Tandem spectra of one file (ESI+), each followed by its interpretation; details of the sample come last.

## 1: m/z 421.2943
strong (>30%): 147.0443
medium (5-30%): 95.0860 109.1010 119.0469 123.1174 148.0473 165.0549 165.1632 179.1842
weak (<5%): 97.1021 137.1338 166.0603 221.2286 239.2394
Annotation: [M+H]+ of C25H40O5; a weak lead is O=C(C=Cc1ccc(O)cc1)OC(CCCCCCO)CCCCCCCCCO or something close to it. Confidence 0.50. tR 425 s.
Ranked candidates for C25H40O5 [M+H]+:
- O=C(C=Cc1ccc(O)cc1)OC(CCCCCCO)CCCCCCCCCO 0.32
- not listed 0.68
Annotated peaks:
- 95.0860 C7H11+
- 109.1010 C8H13+
- 123.1174 C9H15+
- 137.1338 C10H17+
- 147.0443 C9H7O2+
- 165.0549 C9H9O3+
- 165.1632 C12H21+

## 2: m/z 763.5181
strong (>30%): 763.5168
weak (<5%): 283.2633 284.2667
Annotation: Likely CCCCCCCCCCCCCCCC(=O)OCCOCCOCCOCCOCCOCCOCCOCCOCCOCCOCCO or a close isomer (C38H76O13, [M+Na]+). Confidence 0.73. tR 586 s.
Ranked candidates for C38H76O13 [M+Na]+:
- CCCCCCCCCCCCCCCC(=O)OCCOCCOCCOCCOCCOCCOCCOCCOCCOCCOCCO 0.73
- not listed 0.27
Annotated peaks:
- 283.2633 C18H35O2+
- 763.5168 C38H76NaO13+ (precursor)

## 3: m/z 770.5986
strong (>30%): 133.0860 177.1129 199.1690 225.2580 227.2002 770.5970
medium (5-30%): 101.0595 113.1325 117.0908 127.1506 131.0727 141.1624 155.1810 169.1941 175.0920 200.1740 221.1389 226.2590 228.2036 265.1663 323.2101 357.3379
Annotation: Fragments with one fitting formula: 169.1941 C12H25+, 155.1810 C11H23+, 141.1624 C10H21+, 113.1325 C8H17+. Formula: undetermined. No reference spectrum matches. tR 676 s.

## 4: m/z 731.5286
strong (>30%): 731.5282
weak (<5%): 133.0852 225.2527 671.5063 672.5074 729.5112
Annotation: Ion formula probably C38H76NaO11+. Another ion of the same compound would help confirm this. tR 679 s.

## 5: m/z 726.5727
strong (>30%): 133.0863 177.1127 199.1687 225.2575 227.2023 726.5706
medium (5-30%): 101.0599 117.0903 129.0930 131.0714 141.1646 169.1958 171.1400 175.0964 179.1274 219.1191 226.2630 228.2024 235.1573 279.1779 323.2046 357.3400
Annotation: Ion C38H80NO11+, likely [M+NH4]+ of C38H76O11; structure open. Confidence 0.75. tR 679 s.
Ranked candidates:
- CCCCCCCCCCOCCOCCOCCOCCOCCOCCOCCOCCOCCOC(=O)CCCCCCCCC as [M+NH4]+ 0.08
- C=COCCOCCOCCOCCOCCOCCOCCOCCOCCOCCOCCCCCCCCCCCCCCCC as [M+NH4]+ 0.07
- CCCCCCCCCCCCCCCCOCCOCCOCCOCCOCCOCCOCCOCCOCCOCCOCCN as [M+H]+ 0.07
- CCCCCCCCCCCC(=O)OCCOCCOCCOCCOCCOCCOCCOCCOCCOCCCCCCCC as [M+NH4]+ 0.04
- not listed 0.74
Annotated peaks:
- 101.0599 C5H9O2+
- 117.0903 C6H13O2+
- 131.0714 C6H11O3+
- 141.1646 C10H21+
- 169.1958 C12H25+
- 175.0964 C8H15O4+
- 179.1274 C8H19O4+
- 199.1687 C12H23O2+
- 219.1191 C17H15+
- 225.2575 C16H33+
- 227.2023 C14H27O2+
- 279.1779 C13H27O6+
- 323.2046 C15H31O7+
- 726.5706 C38H80NO11+ (precursor)

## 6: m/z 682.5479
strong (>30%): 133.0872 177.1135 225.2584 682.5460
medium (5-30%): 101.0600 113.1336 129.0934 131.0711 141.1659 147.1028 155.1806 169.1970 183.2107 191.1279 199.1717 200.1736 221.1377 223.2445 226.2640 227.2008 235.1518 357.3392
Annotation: Fragments with one fitting formula: 155.1806 C11H23+, 113.1336 C8H17+. Formula: undetermined. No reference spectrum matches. tR 683 s.

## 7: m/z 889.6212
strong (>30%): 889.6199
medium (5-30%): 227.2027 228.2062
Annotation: [M+Na]+ of C46H90O14; a weak lead is CCCCCCCCCCCCCCCC(=O)OCCOCCOCCOCCOCCOCCOCCOCCOCCOCCOCCOC(=O)CCCCCCC or something close to it. Another ion of the same compound would help confirm this. Confidence 0.52. tR 706 s.
Annotated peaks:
- 227.2027 C14H27O2+
- 889.6199 C46H90NaO14+ (precursor)

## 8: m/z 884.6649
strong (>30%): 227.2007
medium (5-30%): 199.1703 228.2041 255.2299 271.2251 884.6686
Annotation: Ion C46H94NO14+, likely [M+NH4]+ of C46H90O14; structure open. Confidence 0.95. tR 706 s.
Ranked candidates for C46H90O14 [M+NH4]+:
- CCCCCCCCCCCC(=O)OCCOCCOCCOCCOCCOCCOCCOCCOCCOCCOCCOC(=O)CCCCCCCCCCC 0.30
- CCCCCCCCCCCCCC(=O)OCCOCCOCCOCCOCCOCCOCCOCCOCCOCCOCCOC(=O)CCCCCCCCC (in silico) 0.08
- not listed 0.62
Annotated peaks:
- 199.1703 C12H23O2+
- 227.2007 C14H27O2+
- 255.2299 C16H31O2+
- 271.2251 C16H31O3+
- 884.6686 C46H94NO14+ (precursor)

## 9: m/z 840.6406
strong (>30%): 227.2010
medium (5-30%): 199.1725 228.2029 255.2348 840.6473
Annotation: Likely CCCCCCCCCCCC(=O)OCCOCCOCCOCCOCCOCCOCCOCCOCCOCCOC(=O)CCCCCCCCCCC or a close isomer (C44H86O13, [M+NH4]+). Confidence 0.79. tR 711 s.
Ranked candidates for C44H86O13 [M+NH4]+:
- CCCCCCCCCCCC(=O)OCCOCCOCCOCCOCCOCCOCCOCCOCCOCCOC(=O)CCCCCCCCCCC 0.79
- not listed 0.21
Annotated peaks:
- 227.2010 C14H27O2+
- 840.6473 C44H90NO13+ (precursor)

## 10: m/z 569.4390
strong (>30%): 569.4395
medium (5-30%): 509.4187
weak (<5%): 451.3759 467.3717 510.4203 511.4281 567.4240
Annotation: Losses from the precursor: C2H4O2 to 509.4187. Candidate ion formulas, none certain: C31H62NaO7+ (100% of fragment height). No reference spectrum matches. tR 717 s.

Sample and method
Species named by the depositors: Homo sapiens
MS platform: maXis
Preparation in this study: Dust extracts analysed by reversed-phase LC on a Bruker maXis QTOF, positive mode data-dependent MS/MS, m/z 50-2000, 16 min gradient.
Health: no asthma
Material: child mattress dust
Data set: Mattress Dust
Keywords: asthma
MassIVE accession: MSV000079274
